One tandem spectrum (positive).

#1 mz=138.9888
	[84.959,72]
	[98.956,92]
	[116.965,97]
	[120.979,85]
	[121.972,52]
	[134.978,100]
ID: Reads as inorganic or metal-containing ion. Observed at 48 s.

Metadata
Source: Homo sapiens
Instrument: maXis
Method: C18 reverse phase, ESI positive, maXis
Material: skin swab
Extract: ethanol-water (1:1)
Clinical group: healthy
Data set: Metabolites of psoriasis vs healthy skin Pilot study
Accession: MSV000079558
